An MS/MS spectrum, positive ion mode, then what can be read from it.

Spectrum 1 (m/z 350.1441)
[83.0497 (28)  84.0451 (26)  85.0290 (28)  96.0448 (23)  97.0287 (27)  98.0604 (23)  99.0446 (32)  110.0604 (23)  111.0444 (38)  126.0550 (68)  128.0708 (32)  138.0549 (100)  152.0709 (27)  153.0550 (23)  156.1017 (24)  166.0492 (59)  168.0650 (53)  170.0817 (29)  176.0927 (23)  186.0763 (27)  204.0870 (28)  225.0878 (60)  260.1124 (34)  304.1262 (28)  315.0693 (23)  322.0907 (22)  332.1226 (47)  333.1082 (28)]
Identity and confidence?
Ion formula probably C14H24NO9+. Estimated probability 0.79. RT 61 s.
Assigned peaks: 83.0497 C5H7O+; 84.0451 C4H6NO+; 85.0290 C4H5O2+; 96.0448 C5H6NO+; 97.0287 C5H5O2+; 98.0604 C5H8NO+; 99.0446 C5H7O2+; 110.0604 C6H8NO+; 111.0444 C6H7O2+; 126.0550 C6H8NO2+; 128.0708 C6H10NO2+; 138.0549 C7H8NO2+; 152.0709 C8H10NO2+; 153.0550 C8H9O3+; 156.1017 C8H14NO2+; 168.0650 C8H10NO3+; 170.0817 C8H12NO3+; 176.0927 C7H14NO4+; 186.0763 C8H12NO4+; 204.0870 C8H14NO5+
Chance of each structure: CC(=O)NC1C(O)OC(CO)C(O)C1OC1OC(C)C(O)C(O)C1O as [M+H-H2O]+ 0.12; CC(=O)NC1C(OCCO)OC(COC(C)=O)C(O)C1OC(C)=O as [M+H]+ 0.03; not listed 0.85

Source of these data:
Source given for the study: environmental samples
MS platform: Q Exactive
Preparation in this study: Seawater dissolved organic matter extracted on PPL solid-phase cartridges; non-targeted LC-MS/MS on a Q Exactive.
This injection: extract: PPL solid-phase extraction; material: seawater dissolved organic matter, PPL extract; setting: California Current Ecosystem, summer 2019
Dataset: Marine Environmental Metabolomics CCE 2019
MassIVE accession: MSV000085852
